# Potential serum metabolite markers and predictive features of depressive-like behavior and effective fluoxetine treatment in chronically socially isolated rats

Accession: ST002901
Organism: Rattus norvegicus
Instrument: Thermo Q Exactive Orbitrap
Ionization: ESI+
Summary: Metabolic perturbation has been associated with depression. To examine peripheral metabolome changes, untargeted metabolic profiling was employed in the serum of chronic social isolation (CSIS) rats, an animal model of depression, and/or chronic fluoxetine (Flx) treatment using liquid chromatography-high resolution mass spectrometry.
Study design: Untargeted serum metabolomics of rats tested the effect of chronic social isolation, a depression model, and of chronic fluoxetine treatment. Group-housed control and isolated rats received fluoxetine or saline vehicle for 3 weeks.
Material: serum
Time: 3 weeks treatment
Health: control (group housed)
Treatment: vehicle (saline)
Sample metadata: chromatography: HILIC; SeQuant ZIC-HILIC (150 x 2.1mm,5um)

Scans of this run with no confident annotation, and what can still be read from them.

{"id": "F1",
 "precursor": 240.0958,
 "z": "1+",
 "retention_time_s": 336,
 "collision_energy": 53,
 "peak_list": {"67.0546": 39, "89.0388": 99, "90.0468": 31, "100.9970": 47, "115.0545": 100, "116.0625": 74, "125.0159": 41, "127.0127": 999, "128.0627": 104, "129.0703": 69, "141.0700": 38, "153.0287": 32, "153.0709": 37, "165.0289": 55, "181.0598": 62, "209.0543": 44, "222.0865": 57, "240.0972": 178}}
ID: Ion formula C13H17ClNO+; adduct and structure open. What was isolated is the M+2 isotope of that ion.

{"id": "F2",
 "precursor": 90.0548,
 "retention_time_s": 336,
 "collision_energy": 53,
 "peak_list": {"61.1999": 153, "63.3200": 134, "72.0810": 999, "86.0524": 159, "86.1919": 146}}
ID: Ion formula C3H8NO2+; adduct and structure open. This scan alone may not settle the call. Much of the strong signal is not assigned to this ion.

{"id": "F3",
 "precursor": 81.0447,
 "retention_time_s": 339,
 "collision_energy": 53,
 "peak_list": {"53.9979": 179, "54.0343": [999, "C3H4N+ (HCN lost)"], "81.0450": [513, "C4H5N2+ precursor"]}}
ID: Likely formula C4H4N2 ([M+H]+, ion C4H5N2+). Confidence 0.88.
Candidates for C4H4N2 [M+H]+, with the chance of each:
  Pyrimidine, c1cncnc1 (0.29)
  Pyridazine, c1ccnnc1 (0.07)
  Pyrazine, c1cnccn1 (0.07)
  none of these (0.57)

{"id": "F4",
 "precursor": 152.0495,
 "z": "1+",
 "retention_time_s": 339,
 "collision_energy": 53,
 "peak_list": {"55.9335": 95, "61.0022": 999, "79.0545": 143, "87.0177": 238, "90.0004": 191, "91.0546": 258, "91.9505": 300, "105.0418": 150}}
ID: No confident match or formula.

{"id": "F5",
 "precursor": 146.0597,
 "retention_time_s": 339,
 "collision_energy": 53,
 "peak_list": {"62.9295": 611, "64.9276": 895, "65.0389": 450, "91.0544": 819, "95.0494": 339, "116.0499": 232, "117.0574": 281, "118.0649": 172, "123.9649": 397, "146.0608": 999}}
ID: Ion formula C9H8NO+; adduct and structure open.

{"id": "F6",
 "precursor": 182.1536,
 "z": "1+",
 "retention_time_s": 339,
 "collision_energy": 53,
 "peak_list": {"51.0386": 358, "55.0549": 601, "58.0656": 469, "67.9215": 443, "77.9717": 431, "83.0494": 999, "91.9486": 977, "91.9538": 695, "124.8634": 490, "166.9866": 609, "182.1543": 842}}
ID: Tentative composition C11H20NO+. Much of the strong signal is not assigned to this ion.

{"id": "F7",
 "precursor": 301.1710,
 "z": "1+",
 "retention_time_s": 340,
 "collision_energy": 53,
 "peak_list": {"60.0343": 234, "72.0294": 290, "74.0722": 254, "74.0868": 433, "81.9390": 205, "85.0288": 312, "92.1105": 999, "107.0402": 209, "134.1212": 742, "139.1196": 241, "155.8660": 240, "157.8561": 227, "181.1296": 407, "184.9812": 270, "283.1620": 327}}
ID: Precursor loses H2O to 283.1620, C6H10O5 to 139.1196.

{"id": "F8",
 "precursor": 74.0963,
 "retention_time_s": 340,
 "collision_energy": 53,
 "peak_list": {"51.2604": 27, "58.0654": [51, "C3H8N+ (CH4 lost)"], "59.0733": 112, "59.3343": 31, "74.0967": [999, "C4H12N+ precursor"]}}
ID: Ion formula C4H12N+; adduct and structure open. Class: Organonitrogen compounds. Confidence 1.00.
Candidates, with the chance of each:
  Tetramethylammonium, C[N+](C)(C)C as [M]+ (0.30)
  N,N-Dimethylethylamine, CCN(C)C as [M+H]+ (0.09)
  none of these (0.61)

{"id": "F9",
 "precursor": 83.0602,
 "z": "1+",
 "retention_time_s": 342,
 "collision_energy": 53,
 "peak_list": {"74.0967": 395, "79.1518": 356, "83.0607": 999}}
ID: Ion formula C4H7N2+; adduct and structure open. This scan alone may not settle the call.

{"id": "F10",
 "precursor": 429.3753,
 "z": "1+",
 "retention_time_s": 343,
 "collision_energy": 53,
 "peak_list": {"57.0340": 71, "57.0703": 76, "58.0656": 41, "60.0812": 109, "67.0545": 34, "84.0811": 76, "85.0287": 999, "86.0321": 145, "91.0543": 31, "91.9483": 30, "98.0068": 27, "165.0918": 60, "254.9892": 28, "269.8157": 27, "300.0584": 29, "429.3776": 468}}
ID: Unknown.

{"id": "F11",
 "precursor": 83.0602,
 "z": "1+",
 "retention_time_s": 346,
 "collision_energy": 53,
 "peak_list": {"56.0500": [999, "C3H6N+ (HCN lost)"], "64.5101": 232, "81.1332": 253}}
ID: Ion formula C4H7N2+; adduct and structure open. This scan alone may not settle the call. Confidence 0.98.
Candidates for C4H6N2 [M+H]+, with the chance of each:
  Fomepizole, Cc1cn[nH]c1 (0.13)
  1-Methylimidazole, Cn1ccnc1 (0.03)
  none of these (0.84)

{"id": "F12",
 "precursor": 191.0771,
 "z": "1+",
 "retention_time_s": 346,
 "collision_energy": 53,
 "peak_list": {"61.0400": 999, "74.0996": 202, "88.0395": [378, "C3H6NO2+ (C2H5N3O2 lost)"], "91.9489": 526, "108.9046": 309}}
ID: Likely formula C5H10N4O4 ([M+H]+, ion C5H11N4O4+). Class: Carboxylic acids and derivatives. Confidence 0.82.

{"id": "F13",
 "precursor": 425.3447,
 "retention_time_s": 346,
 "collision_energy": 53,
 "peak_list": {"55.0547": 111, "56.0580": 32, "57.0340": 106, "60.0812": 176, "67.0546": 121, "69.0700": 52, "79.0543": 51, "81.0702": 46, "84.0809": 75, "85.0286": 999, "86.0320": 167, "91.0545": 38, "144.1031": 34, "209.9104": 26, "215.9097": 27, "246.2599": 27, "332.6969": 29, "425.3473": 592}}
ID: Ion formula C25H46NO4+; adduct and structure open. What was isolated is the M+1 isotope of that ion. Confidence 0.97.

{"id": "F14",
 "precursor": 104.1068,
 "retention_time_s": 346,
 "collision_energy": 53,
 "peak_list": {"56.0815": 12, "58.0656": [261, "C3H8N+ (C2H6O lost)"], "59.0734": 32, "60.0812": [393, "C3H10N+ (C2H4O lost)"], "81.9475": 14, "91.9514": 26, "92.0445": 13, "104.1073": [999, "C5H14NO+ precursor"]}}
ID: Tentatively Choline, C[N+](C)(C)CCO or a related isomer (C5H14NO, [M]+). Confidence 0.61.
Candidates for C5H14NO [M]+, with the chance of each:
  Choline, C[N+](C)(C)CCO (0.45)
  none of these (0.55)

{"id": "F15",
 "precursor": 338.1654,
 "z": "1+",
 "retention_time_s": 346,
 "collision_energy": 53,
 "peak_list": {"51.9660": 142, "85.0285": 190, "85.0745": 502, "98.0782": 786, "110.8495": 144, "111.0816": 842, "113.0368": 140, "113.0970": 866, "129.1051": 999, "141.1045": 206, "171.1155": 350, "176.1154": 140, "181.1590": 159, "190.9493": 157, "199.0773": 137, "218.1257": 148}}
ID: Unassigned.

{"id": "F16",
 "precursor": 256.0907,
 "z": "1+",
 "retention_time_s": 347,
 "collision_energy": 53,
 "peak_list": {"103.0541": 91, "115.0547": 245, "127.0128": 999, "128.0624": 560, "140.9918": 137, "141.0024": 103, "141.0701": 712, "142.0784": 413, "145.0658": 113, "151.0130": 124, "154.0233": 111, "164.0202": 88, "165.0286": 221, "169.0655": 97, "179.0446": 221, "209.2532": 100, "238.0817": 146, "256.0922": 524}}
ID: Tentative composition C13H17ClNO2+. What was isolated is the M+2 isotope of that ion.

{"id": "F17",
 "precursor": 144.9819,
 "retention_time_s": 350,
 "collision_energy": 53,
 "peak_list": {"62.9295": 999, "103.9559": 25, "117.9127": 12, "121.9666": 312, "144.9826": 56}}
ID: Reads as inorganic or metal-containing ion. Confidence 0.80.

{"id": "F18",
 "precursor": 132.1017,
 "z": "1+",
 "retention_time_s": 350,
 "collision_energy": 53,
 "peak_list": {"69.0702": [160, "C5H9+ (CH5NO2 lost)"], "86.0967": [999, "C5H12N+ (CH2O2 lost)"], "86.9631": 82, "91.9521": 106}}
ID: Likely formula C6H13NO2 ([M+H]+, ion C6H14NO2+). Confidence 0.88.
Candidates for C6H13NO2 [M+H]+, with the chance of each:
  Isoleucine, CCC(C)C(N)C(=O)O (0.30)
  Leucine, CC(C)CC(N)C(=O)O (0.13)
  Norleucine, CCCCC(N)C(=O)O (0.09)
  none of these (0.48)

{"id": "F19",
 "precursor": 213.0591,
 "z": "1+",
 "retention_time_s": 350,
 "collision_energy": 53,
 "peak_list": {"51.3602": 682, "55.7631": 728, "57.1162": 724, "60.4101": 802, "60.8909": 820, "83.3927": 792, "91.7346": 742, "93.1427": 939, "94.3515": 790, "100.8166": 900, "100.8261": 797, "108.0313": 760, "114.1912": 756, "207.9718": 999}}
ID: Ion formula C5H10N4NaO4+; adduct and structure open. Another ion of the same compound would help confirm this. Much of the strong signal is not assigned to this ion.

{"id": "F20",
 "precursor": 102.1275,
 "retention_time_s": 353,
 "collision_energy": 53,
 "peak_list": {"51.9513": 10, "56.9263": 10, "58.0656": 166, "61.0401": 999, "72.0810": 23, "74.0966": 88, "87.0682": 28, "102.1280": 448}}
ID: Likely formula C6H15N ([M+H]+, ion C6H16N+). Much of the strong signal is not assigned to this ion. The spectrum may be mixed.

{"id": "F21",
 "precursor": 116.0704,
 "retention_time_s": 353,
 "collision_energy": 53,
 "peak_list": {"54.8972": 32, "56.0867": 32, "67.0796": 33, "70.0092": 28, "70.0654": [999, "C4H8N+ (CH2O2 lost)"], "71.0130": [234, "C3H3O2+ (C2H7N lost)"], "88.0396": [110, "C3H6NO2+ (C2H4 lost)"], "91.9524": 36, "93.8706": 35, "116.0712": [143, "C5H10NO2+ precursor"]}}
ID: Likely formula C5H9NO2 ([M+H]+, ion C5H10NO2+). Confidence 0.88.
Candidates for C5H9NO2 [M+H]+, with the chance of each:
  Proline, O=C(O)C1CCCN1 (0.41)
  none of these (0.59)

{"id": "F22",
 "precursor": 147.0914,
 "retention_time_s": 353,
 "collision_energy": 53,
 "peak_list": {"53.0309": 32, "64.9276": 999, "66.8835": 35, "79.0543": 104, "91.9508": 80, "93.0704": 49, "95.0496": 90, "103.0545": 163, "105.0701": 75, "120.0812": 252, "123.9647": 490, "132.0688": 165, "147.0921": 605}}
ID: Tentative composition C9H11N2+. Much of the strong signal is not assigned to this ion. The spectrum may be mixed.

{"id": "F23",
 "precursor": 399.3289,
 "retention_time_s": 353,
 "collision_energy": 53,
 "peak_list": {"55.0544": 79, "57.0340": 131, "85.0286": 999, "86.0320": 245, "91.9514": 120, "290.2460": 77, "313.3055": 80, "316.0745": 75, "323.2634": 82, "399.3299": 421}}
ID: Tentative composition C23H44NO4+. What was isolated is the M+1 isotope of that ion. Confidence 0.88.

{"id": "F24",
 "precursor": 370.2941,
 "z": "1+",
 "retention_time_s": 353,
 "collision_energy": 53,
 "peak_list": {"50.0277": 23, "55.0547": [85, "C4H7+"], "57.0340": [100, "C3H5O+"], "57.0704": [51, "C4H9+"], "60.0812": [126, "C3H10N+"], "67.0546": 36, "69.0699": [47, "C5H9+"], "79.0548": 31, "81.0698": 31, "84.0811": [50, "C5H10N+"], "85.0286": [999, "C4H5O2+"], "91.9525": 46, "133.9907": 29, "311.2951": [89, "C20H39O2+ (CHNO2 lost)"], "360.9307": 35, "370.2970": [272, "C21H40NO4+ precursor"]}}
ID: Likely formula C21H40NO4 ([M]+, ion C21H40NO4+). Confidence 0.85.

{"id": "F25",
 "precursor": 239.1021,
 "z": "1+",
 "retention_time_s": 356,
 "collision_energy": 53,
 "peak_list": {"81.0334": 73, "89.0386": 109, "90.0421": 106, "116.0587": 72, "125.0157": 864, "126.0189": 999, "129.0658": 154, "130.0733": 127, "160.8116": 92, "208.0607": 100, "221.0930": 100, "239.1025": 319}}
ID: Ion formula C13H17ClNO+; adduct and structure open. What was isolated is the M+1 isotope of that ion.
